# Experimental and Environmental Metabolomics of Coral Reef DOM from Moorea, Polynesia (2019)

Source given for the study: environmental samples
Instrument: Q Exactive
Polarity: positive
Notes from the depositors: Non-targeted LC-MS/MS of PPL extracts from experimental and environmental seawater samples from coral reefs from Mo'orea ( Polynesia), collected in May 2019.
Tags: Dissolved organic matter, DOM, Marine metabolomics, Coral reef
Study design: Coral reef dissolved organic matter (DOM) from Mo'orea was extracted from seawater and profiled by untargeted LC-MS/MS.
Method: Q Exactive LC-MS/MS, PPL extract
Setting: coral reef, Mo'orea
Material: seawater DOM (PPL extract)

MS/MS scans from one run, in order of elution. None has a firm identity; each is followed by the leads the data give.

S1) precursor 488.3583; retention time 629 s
major:
89.0598; 121.0648 [C8H9O+]; 133.0859; 165.0911 [C10H13O2+]; 233.1901 [C16H25O+ (piece *CCOc1ccc(C(C)(C)CC(C)(C)C)cc1)]; 277.2164; 359.2066 [C18H31O7+ (piece *c1ccc(OCCOCCOCCOCCOCCOCCO)cc1)]; 471.3318 [C26H47O7+ (NH3 lost)]
moderate:
87.0442 [C4H7O2+]; 93.0699 [C7H9+]; 147.0805 [C10H11O+]; 177.1124; 209.1173 [C12H17O3+]; 271.1541 [C14H23O5+]; 321.2426
minor:
119.0492; 135.0804; 149.0961 [C10H13O+]; 163.1117; 167.1068; 191.1068; 315.1805 [C16H27O6+ (C10H23NO lost)]
Annotation: Likely CC(C)(C)CC(C)(C)c1ccc(OCCOCCOCCOCCOCCOCCO)cc1 (C26H46O7, [M+NH4]+). Class: Benzene and substituted derivatives. Estimated probability 0.78.
Candidates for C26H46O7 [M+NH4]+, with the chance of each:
CC(C)(C)CC(C)(C)c1ccc(OCCOCCOCCOCCOCCOCCO)cc1, p=0.78
other, p=0.22

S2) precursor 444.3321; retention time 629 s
major:
89.0597; 121.0647 [C8H9O+]; 133.0858; 165.0909 [C10H13O2+]; 315.1801 [C16H27O6+ (piece *c1ccc(OCCOCCOCCOCCOCCO)cc1)]
moderate:
93.0698 [C7H9+]; 147.0803 [C10H11O+]; 177.1124; 199.0728; 209.1171 [C12H17O3+]; 227.1276 [C12H19O4+]; 233.1899 [C16H25O+ (piece *CCOc1ccc(C(C)(C)CC(C)(C)C)cc1)]; 277.2161; 427.3052 [C24H43O6+ (NH3 lost)]
minor:
87.0441 [C4H7O2+]; 91.0541; 95.0491; 119.0491; 149.0961; 271.1539; 299.1617; 321.2421
Annotation: Likely CC(C)(C)CC(C)(C)c1ccc(OCCOCCOCCOCCOCCO)cc1 (C24H42O6, [M+NH4]+). Class: Benzene and substituted derivatives. Estimated probability 0.76.
Candidates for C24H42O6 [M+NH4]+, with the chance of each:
CC(C)(C)CC(C)(C)c1ccc(OCCOCCOCCOCCOCCO)cc1, p=0.76
other, p=0.24

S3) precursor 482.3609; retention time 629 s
major:
104.1071 [C5H14NO+]
moderate:
86.0966 [C5H12N+]; 125.0000 [C2H6O4P+]; 184.0735 [C5H15NO4P+]; 482.3597 [precursor]
Annotation: Likely the lipid LPC O-16:0 (C24H52NO6P, [M+H]+). Estimated probability 0.84.

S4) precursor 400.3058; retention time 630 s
major:
89.0598; 121.0648 [C8H9O+]; 165.0911 [C10H13O2+]; 271.1541 [C14H23O5+ (C8H19N lost)]
moderate:
93.0699 [C7H9+]; 133.0859; 147.0805 [C10H11O+]; 177.1123; 199.0730; 209.1173 [C12H17O3+ (C10H25NO2 lost)]; 229.1801 [C13H25O3+ (C9H17NO2 lost)]; 233.1901; 383.2794 [C22H39O5+ (NH3 lost)]
minor:
95.0492; 183.1016; 200.0762; 227.1279; 277.2164
Annotation: Tentatively Triton X-45(n=4), CC(C)(C)CC(C)(C)c1ccc(OCCOCCOCCOCCO)cc1 or a related isomer (C22H38O5, [M+NH4]+). Estimated probability 0.51.
Candidates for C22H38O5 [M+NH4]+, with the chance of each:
Triton X-45(n=4), CC(C)(C)CC(C)(C)c1ccc(OCCOCCOCCOCCO)cc1, p=0.35
other, p=0.65

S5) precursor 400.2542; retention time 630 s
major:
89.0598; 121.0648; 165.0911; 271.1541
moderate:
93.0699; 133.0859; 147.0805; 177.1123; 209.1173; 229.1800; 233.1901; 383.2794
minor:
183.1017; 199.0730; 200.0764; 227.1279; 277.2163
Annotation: Ion formula probably C18H40O7P+. The selected precursor is its M+1 isotope peak. Estimated probability 0.80.

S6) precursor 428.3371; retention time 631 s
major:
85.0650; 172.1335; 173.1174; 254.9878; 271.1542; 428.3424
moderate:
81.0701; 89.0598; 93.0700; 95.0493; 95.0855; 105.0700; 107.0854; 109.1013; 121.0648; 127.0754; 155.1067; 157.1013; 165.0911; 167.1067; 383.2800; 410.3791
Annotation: Precursor loses C2H7N to 383.2800. Fragments with one fitting formula: 173.1174 C9H17O3+, 172.1335 C9H18NO2+, 167.1067 C10H15O2+, 165.0911 C10H13O2+, 157.1013 C12H13+, 155.1067 C9H15O2+, 127.0754 C7H11O2+, 121.0648 C8H9O+, 109.1013 C8H13+, 107.0854 C8H11+, 105.0700 C8H9+, 95.0855 C7H11+, 95.0493 C6H7O+, 93.0700 C7H9+, 89.0598 C4H9O2+, 85.0650 C5H9O+, 81.0701 C6H9+. Possible markers: 89.0598 (polyethylene glycol unit). Formula: undetermined. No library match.

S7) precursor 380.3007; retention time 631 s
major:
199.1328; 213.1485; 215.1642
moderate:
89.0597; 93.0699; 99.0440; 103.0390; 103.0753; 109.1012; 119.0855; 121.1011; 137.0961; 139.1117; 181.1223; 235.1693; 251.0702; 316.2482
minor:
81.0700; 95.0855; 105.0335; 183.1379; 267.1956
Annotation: C19H42NO6+; most likely C19H38O6 as [M+NH4]+. No structure assigned. Some main peaks are unassigned, so the spectrum may be mixed.

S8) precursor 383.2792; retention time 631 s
major:
85.0649 [C5H9O+]; 89.0598; 121.0648 [C8H9O+]; 133.0860; 165.0911 [C10H13O2+]; 271.1541 [C14H23O5+ (C8H16 lost)]
moderate:
81.0701 [C6H9+]; 93.0700 [C7H9+]; 95.0494 [C6H7O+]; 95.0855 [C7H11+]; 107.0856 [C8H11+]; 109.0649 [C7H9O+]; 109.1013 [C8H13+]; 119.0855 [C9H11+]; 121.1012 [C9H13+]; 147.0804 [C10H11O+]; 167.1060 [C10H15O2+]; 183.1013 [C10H15O3+]; 209.1171 [C12H17O3+ (C10H22O2 lost)]; 256.1461; 365.2492; 365.2838
Annotation: Tentatively Triton X-45(n=4), CC(C)(C)CC(C)(C)c1ccc(OCCOCCOCCOCCO)cc1 or a related isomer (C22H38O5, [M+H]+). Estimated probability 0.51.
Candidates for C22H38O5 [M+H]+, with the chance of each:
Triton X-45(n=4), CC(C)(C)CC(C)(C)c1ccc(OCCOCCOCCOCCO)cc1, p=0.29
other, p=0.71

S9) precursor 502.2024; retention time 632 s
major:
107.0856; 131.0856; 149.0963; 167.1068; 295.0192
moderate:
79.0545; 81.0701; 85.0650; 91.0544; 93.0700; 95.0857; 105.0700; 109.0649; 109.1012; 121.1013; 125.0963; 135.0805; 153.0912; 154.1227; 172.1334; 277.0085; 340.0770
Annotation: Fragments with one fitting formula: 172.1334 C9H18NO2+, 167.1068 C10H15O2+, 154.1227 C9H16NO+, 153.0912 C9H13O2+, 149.0963 C10H13O+, 135.0805 C9H11O+, 131.0856 C10H11+, 125.0963 C8H13O+, 121.1013 C9H13+, 109.1012 C8H13+, 109.0649 C7H9O+, 107.0856 C8H11+, 105.0700 C8H9+, 95.0857 C7H11+, 93.0700 C7H9+, 91.0544 C7H7+, 85.0650 C5H9O+, 81.0701 C6H9+, 79.0545 C6H7+. Formula: undetermined. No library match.

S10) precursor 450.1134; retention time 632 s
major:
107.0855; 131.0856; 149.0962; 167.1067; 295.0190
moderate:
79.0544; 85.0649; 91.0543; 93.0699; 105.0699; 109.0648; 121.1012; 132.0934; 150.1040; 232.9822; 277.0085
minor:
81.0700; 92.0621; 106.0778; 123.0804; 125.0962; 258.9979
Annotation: Fragments with one fitting formula: 167.1067 C10H15O2+, 149.0962 C10H13O+, 131.0856 C10H11+, 121.1012 C9H13+, 109.0648 C7H9O+, 107.0855 C8H11+, 105.0699 C8H9+, 93.0699 C7H9+, 91.0543 C7H7+, 85.0649 C5H9O+, 79.0544 C6H7+. Formula candidates: C28H17FNO4+ 0.16; C22H25ClNO5S+ 0.09. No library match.

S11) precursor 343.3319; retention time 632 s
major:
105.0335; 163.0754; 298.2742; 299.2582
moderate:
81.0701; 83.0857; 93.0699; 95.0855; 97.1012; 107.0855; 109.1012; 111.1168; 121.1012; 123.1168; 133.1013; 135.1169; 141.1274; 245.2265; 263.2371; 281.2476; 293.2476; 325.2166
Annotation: Precursor loses C2H7N to 298.2742. Fragments with one fitting formula: 141.1274 C9H17O+, 135.1169 C10H15+, 133.1013 C10H13+, 123.1168 C9H15+, 121.1012 C9H13+, 111.1168 C8H15+, 109.1012 C8H13+, 107.0855 C8H11+, 97.1012 C7H13+, 95.0855 C7H11+, 93.0699 C7H9+, 83.0857 C6H11+, 81.0701 C6H9+. Formula candidates: C20H43N2O2+ 0.29. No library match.

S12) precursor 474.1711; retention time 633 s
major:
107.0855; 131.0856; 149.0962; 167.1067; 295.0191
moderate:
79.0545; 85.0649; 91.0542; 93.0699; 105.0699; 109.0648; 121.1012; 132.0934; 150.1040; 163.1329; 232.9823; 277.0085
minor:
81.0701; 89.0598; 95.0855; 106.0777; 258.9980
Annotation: Fragments with one fitting formula: 167.1067 C10H15O2+, 163.1329 C8H19O3+, 149.0962 C10H13O+, 131.0856 C10H11+, 121.1012 C9H13+, 109.0648 C7H9O+, 107.0855 C8H11+, 105.0699 C8H9+, 93.0699 C7H9+, 91.0542 C7H7+, 85.0649 C5H9O+, 79.0545 C6H7+. Formula: undetermined. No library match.

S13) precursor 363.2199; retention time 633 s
major:
81.0701 [C6H9+]; 85.1014 [C6H13+]; 95.0856 [C7H11+]; 105.0006 [C3H5O2S+]; 119.0856 [C9H11+]; 159.1168 [C12H15+]
moderate:
91.0543 [C7H7+]; 93.0701 [C7H9+]; 107.0856 [C8H11+]; 109.1012 [C8H13+]; 121.1012 [C9H13+]; 133.1011 [C10H13+]; 135.0442 [C8H7O2+]; 136.0475; 145.1011 [C11H13+]; 157.1012 [C12H13+]; 161.0964 [C11H13O+]; 177.0218 [C6H9O4S+ (C12H26O lost)]; 177.1276 [C12H17O+ (C6H18O4S lost)]; 251.0696; 345.2254; 346.2504
Annotation: Ion formula probably C18H35O5S+. The call may need more than this one scan. Estimated probability 0.65.

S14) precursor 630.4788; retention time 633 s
major:
85.1013 [C6H13+]; 89.0598 [C4H9O2+]; 133.0860 [C6H13O3+]
moderate:
83.0858 [C6H11+]; 87.0442 [C4H7O2+]; 99.1169 [C7H15+]; 117.0911 [C6H13O2+]; 131.1068 [C7H15O2+]; 141.1637 [C10H21+]; 177.1122 [C8H17O4+]; 229.2164 [C14H29O2+]; 273.2425 [C16H33O3+]; 283.1754 [C12H27O7+]
minor:
85.0650; 87.0806; 97.1011; 131.0704; 175.1329; 185.1901 [C12H25O+]; 239.1489; 327.2011; 630.4799 [precursor]
Annotation: Tentatively CCCCCCCCCCCOCCOCCOCCOCCOCCOCCOCCOCCOCCOCCO or a related isomer (C31H64O11, [M+NH4]+). Class: Organooxygen compounds. Estimated probability 0.52.

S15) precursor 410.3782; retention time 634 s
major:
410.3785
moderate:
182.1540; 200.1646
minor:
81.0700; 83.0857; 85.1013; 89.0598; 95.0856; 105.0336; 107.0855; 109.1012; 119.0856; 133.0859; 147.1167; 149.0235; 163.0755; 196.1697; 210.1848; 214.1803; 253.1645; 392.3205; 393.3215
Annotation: Fragments with one fitting formula: 133.0859 C6H13O3+, 109.1012 C8H13+, 95.0856 C7H11+, 89.0598 C4H9O2+, 85.1013 C6H13+, 81.0700 C6H9+. Possible markers: 89.0598 (polyethylene glycol unit). Formula: undetermined. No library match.

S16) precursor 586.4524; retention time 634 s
major:
85.1013 [C6H13+]; 89.0598 [C4H9O2+]; 133.0859 [C6H13O3+]
moderate:
87.0442 [C4H7O2+]; 117.0910 [C6H13O2+]; 131.1067 [C7H15O2+]; 141.1638 [C10H21+]; 177.1122 [C8H17O4+]; 185.1900 [C12H25O+]; 229.2164 [C14H29O2+]; 273.2425 [C16H33O3+]
minor:
83.0857 [C6H11+]; 87.0806; 99.1168 [C7H15+]; 131.0704; 175.1329; 239.1490 [C10H23O6+]; 283.1753 [C12H27O7+]; 315.1903; 316.1940; 569.4257; 586.4532 [precursor]
Annotation: Tentatively CCCCCCCCCCCOCCOCCOCCOCCOCCOCCOCCOCCOCCO or a related isomer (C29H60O10, [M+NH4]+). Estimated probability 0.51.

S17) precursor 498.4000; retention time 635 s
major:
85.1012 [C6H13+]; 89.0596 [C4H9O2+]
moderate:
83.0856 [C6H11+]; 87.0441 [C4H7O2+]; 117.0909 [C6H13O2+]; 131.1066 [C7H15O2+]; 133.0858 [C6H13O3+]; 177.1120 [C8H17O4+]; 229.2161 [C14H29O2+]; 273.2422 [C16H33O3+]
minor:
97.1011; 99.1167; 103.0752; 141.1636; 147.1014; 161.1171; 185.1899; 481.3733 [C25H53O8+ (NH3 lost)]
Annotation: Tentatively CCCCCCCCCCCOCCOCCOCCOCCOCCOCCOCCO or a related isomer (C25H52O8, [M+NH4]+). Class: Organooxygen compounds. Estimated probability 0.51.

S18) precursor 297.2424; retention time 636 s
major:
81.0701 [C6H9+]; 95.0856 [C7H11+]; 107.0856 [C8H11+ (C10H22O3 lost)]; 109.1013 [C8H13+ (C10H20O3 lost)]; 113.0598 [C6H9O2+ (C12H24O lost)]; 121.1012 [C9H13+ (C9H20O3 lost)]; 123.1168 [C9H15+ (C9H18O3 lost)]; 135.1169 [C10H15+ (C8H18O3 lost)]; 279.2325 [C18H31O2+ (H2O lost)]; 280.1284
moderate:
83.0857 [C6H11+]; 93.0700 [C7H9+]; 97.0648 [C6H9O+]; 97.1013 [C7H13+]; 127.1117 [C8H15O+ (C10H18O2 lost)]; 137.1326 [C10H17+ (C8H16O3 lost)]; 149.1325 [C11H17+ (C7H16O3 lost)]; 261.2216 [C18H29O+ (2 H2O lost)]; 265.1040; 265.1239; 265.1808; 279.1738
Annotation: Ion formula C18H33O3+; adduct and structure open. Estimated probability 1.00.

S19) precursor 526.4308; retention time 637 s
major:
85.1013 [C6H13+]; 89.0598; 133.0860; 526.4288 [precursor]
moderate:
81.0702 [C6H9+]; 83.0857 [C6H11+]; 85.0650 [C5H9O+]; 87.0442 [C4H7O2+]; 93.0700 [C7H9+]; 95.0856 [C7H11+]; 107.0856 [C8H11+]; 117.0910 [C6H13O2+]; 121.1014 [C9H13+]; 131.0858 [C10H11+]; 131.1068 [C7H15O2+]; 149.0959 [C10H13O+]; 167.1066 [C10H15O2+]; 177.1125; 195.1227 [C8H19O5+]; 229.2164 [C14H29O2+]; 273.2431 [C16H33O3+]; 481.3754
Annotation: C27H60NO8+; most likely C27H56O8 as [M+NH4]+. No structure assigned. Class: Organooxygen compounds. A better scan would help confirm this. Estimated probability 0.87.
Candidates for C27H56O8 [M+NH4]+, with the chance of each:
CCCCCCCCCCOCCOCCOCCOCCOCCOCCOCCOC(C)C, p=0.10
other, p=0.90

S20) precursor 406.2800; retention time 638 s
major:
129.0183 [C5H5O4+]; 185.0810 [C9H13O4+]; 259.1543 [C13H23O5+ (C7H17NO2 lost)]
moderate:
81.0700 [C6H9+]; 95.0856 [C7H11+]; 157.0132 [C6H5O5+]; 213.1487 [C12H21O3+ (C8H19NO4 lost)]; 280.0192
minor:
85.0652; 93.0699; 107.0857; 109.1011; 111.0079 [C5H3O3+]; 135.0805; 137.0963; 139.0024; 143.0705 [C7H11O3+]; 144.1388; 152.1070; 153.0909; 199.1326; 297.2060 [C17H29O4+ (C3H11NO3 lost)]
Annotation: Tentatively CCCCCCOC(=O)C(O)(CC(=O)OCCCC)CC(=O)OCCCC or a related isomer (C20H36O7, [M+NH4]+). Class: Carboxylic acids and derivatives. Estimated probability 0.53.
Candidates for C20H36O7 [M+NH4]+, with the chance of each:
CCCCCCOC(=O)C(O)(CC(=O)OCCCC)CC(=O)OCCCC, p=0.25
CCCCCCOC(=O)CC(O)(CC(=O)OCCCC)C(=O)OCCCC (in silico), p=0.10
other, p=0.65

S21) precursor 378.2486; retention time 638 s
major:
129.0182 [C5H5O4+]; 185.0809 [C9H13O4+ (C9H23NO3 lost)]
moderate:
111.0441 [C6H7O2+]; 115.0754 [C6H11O2+]; 129.0545 [C6H9O3+]; 143.0703 [C7H11O3+]; 157.0132 [C6H5O5+]; 161.0809 [C7H13O4+]; 259.1540 [C13H23O5+ (C5H13NO2 lost)]; 297.2061 [C17H29O4+ (CH7NO3 lost)]
minor:
81.0701 [C6H9+]; 83.0493; 95.0855; 111.0076 [C5H3O3+]; 139.0026; 175.0965; 201.1638; 265.1799; 315.2160; 329.2323
Annotation: Tentatively Tributyl citrate, CCCCOC(=O)CC(O)(CC(=O)OCCCC)C(=O)OCCCC (C18H32O7, [M+NH4]+). Class: Carboxylic acids and derivatives. Estimated probability 0.60.
Candidates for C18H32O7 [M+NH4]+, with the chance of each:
Tributyl citrate, CCCCOC(=O)CC(O)(CC(=O)OCCCC)C(=O)OCCCC, p=0.60
tris(2-methylpropyl) 2-hydroxypropane-1,2,3-tricarboxylate, CC(C)COC(=O)CC(O)(CC(=O)OCC(C)C)C(=O)OCC(C)C, p=0.10
CCCCOC(=O)CC(O)(CC(=O)OCC(C)C)C(=O)OCC(C)C, p=0.04
other, p=0.26

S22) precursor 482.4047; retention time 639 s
major:
85.1013 [C6H13+]; 89.0598; 104.1070; 133.0860; 177.1123; 195.1229 [C8H19O5+]; 243.2320 [C15H31O2+]; 437.3476 [C23H49O7+ (C2H7N lost)]
moderate:
83.0857 [C6H11+]; 87.0806 [C5H11O+]; 93.0699 [C7H9+]; 95.0855 [C7H11+]; 103.0754 [C5H11O2+]; 107.0855 [C8H11+]; 109.1012 [C8H13+]; 131.1067 [C7H15O2+]; 135.0804 [C9H11O+]; 149.0960 [C10H13O+]; 167.1068 [C10H15O2+]; 185.1899 [C12H25O+]; 210.1853 [C13H24NO+]; 229.2164 [C14H29O2+]
Annotation: Ion formula probably C25H56NO7+. A better scan would help confirm this. Estimated probability 0.74.
